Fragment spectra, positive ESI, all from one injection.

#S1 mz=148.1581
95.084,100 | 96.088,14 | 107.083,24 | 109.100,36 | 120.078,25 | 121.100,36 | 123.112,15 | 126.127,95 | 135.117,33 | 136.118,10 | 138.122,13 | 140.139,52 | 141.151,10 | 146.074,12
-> Unknown. Retention time: 2.7 min.

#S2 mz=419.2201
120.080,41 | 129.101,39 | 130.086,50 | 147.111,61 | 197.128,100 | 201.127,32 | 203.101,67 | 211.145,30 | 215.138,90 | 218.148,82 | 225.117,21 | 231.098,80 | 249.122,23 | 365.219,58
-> Fragments with one fitting formula: 147.111 C6H15N2O2+. Retention time: 2.7 min.

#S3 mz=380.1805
116.069,17 "C5H10NO2+" | 120.079,100 "C8H10N+" | 129.100,17 | 166.086,69 "C9H12NO2+" | 169.098,22 | 175.085,27 "C10H11N2O+" | 187.103,44 | 200.071,27 | 221.092,26 "C11H13N2O3+" | 223.071,23 "C10H11N2O4+" | 235.106,37 "C12H15N2O3+" | 244.095,22 "C14H14NO3+" | 263.082,22 "C16H11N2O2+" | 281.107,24
-> [M+H]+ of C18H25N3O6; a weak lead is Val-Asp-Phe, CC(C)C(N)C(=O)NC(CC(=O)O)C(=O)NC(Cc1ccccc1)C(=O)O or something close to it. Confidence 0.67. Retention time: 2.8 min.
Possible structures for C18H25N3O6 [M+H]+ (probability): Val-Asp-Phe, CC(C)C(N)C(=O)NC(CC(=O)O)C(=O)NC(Cc1ccccc1)C(=O)O, p=67%; Asp-Val-Phe, CC(C)C(NC(=O)C(N)CC(=O)O)C(=O)NC(Cc1ccccc1)C(=O)O, p=3%; none of these, p=30%

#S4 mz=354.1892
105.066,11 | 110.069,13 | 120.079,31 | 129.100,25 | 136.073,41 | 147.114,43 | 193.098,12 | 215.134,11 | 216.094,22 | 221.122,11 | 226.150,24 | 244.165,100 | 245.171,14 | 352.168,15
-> No confident match or formula. Retention time: 2.8 min.

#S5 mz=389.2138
105.065,10 | 107.083,29 | 111.054,7 | 121.100,47 "C9H13+" | 122.099,8 | 130.082,10 | 133.102,11 "C10H13+" | 135.116,17 "C10H15+" | 137.133,7 "C10H17+" | 149.127,8 | 177.163,100 "C13H21+" | 178.167,15 | 187.085,11 | 195.170,11
-> Tentative composition C19H33O8+. Confidence 0.52. Retention time: 3.3 min.

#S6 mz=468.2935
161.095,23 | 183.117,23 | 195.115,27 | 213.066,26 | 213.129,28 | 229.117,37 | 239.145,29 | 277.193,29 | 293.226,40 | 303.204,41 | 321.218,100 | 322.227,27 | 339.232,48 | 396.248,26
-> Unassigned. Retention time: 3.5 min.

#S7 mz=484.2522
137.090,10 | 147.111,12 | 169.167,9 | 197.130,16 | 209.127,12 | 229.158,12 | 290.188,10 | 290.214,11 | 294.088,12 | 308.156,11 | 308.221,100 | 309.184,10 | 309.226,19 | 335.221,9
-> Neutral losses: C6H8O6 to 308.221. Fragments with one fitting formula: 169.167 C10H21N2+. Retention time: 3.5 min.

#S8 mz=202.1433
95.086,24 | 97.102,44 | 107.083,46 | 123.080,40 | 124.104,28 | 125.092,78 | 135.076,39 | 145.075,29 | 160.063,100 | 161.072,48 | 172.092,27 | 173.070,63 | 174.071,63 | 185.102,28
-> Tentative composition C10H20NO3+. Much of the strong signal is not assigned to this ion. Retention time: 3.6 min.

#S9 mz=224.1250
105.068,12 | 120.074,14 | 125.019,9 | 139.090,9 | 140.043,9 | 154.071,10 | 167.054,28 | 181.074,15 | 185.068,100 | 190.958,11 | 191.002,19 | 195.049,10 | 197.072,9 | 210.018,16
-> Tentative composition C10H19NNaO3+. This ion alone may not settle the call. Much of the strong signal is not assigned to this ion. Retention time: 3.6 min.

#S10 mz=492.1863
107.046,52 | 120.080,13 | 133.064,100 "C9H9O+" | 149.062,12 | 159.079,15 "C11H11O+" | 245.097,20 | 253.129,19 | 263.106,56 "C18H15O2+" | 281.115,68 "C18H17O3+" | 282.120,14 | 299.126,58 "C18H19O4+" | 300.128,12 | 347.195,12 | 440.237,13
-> [M+NH4]+ of C24H26O10; a weak lead is Enterolactone 3''-glucuronide, O=C1OCC(Cc2cccc(OC3OC(C(=O)O)C(O)C(O)C3O)c2)C1Cc1cccc(O)c1 or something close to it. Class: Lignan glycosides. Confidence 0.51. Retention time: 3.7 min.
Possible structures for C24H26O10 [M+NH4]+ (probability): Enterolactone 3''-glucuronide, O=C1OCC(Cc2cccc(OC3OC(C(=O)O)C(O)C(O)C3O)c2)C1Cc1cccc(O)c1, p=25%; Enterolactone 3'-glucuronide, O=C1OCC(Cc2cccc(O)c2)C1Cc1cccc(OC2OC(C(=O)O)C(O)C(O)C2O)c1, p=24%; none of these, p=51%

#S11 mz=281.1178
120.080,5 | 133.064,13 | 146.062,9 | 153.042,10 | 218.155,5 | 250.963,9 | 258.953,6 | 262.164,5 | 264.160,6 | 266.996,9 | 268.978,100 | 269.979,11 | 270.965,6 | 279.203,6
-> Tentative composition C18H17O3+. A better scan would help confirm this. Much of the strong signal is not assigned to this ion. Retention time: 3.7 min.

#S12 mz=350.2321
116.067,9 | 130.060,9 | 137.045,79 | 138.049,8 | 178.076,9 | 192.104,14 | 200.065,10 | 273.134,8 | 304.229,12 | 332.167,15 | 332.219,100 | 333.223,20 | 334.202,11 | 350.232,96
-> Tentative composition C20H32NO4+. Retention time: 3.7 min.

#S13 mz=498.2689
159.114,39 "C12H15+" | 168.075,81 | 209.131,45 "C16H17+" | 227.143,44 "C16H19O+" | 281.191,68 | 317.221,46 | 333.222,52 | 335.234,100 "C24H31O+" | 351.192,44 "C23H27O3+" | 369.206,42 "C23H29O4+" | 410.264,71 | 444.239,39 "C25H34NO6+ (3 H2O lost)" | 444.272,41 | 496.297,90
-> Tentative composition C25H40NO9+. Confidence 0.52. Retention time: 3.8 min.

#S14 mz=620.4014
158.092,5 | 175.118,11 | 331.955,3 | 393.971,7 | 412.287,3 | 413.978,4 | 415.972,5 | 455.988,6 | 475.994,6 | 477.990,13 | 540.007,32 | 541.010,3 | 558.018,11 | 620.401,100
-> Tentative composition C32H54N5O7+. This ion alone may not settle the call. Retention time: 3.9 min.

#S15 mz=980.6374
238.142,13 "C13H20NO3+" | 335.238,41 | 410.269,40 | 428.276,25 | 444.274,31 | 446.287,32 | 447.294,14 | 462.285,84 | 463.288,34 | 464.301,34 | 480.294,21 | 482.307,18 | 502.276,100 | 503.281,24
-> Ion C52H90N3O14+, likely [2M+NH4]+ of C26H43NO7; structure open. Class: Steroids and steroid derivatives. This ion alone may not settle the call. Confidence 0.80. Retention time: 4.0 min.

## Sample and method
Source given for the study: animalia
MS platform: maXis
Preparation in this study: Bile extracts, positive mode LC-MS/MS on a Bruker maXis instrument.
Material: bile
Method: positive mode LC-MS/MS, maXis
Dataset: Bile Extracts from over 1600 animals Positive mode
Tags: Bile Acids, Animals, Bile Salts
Accession: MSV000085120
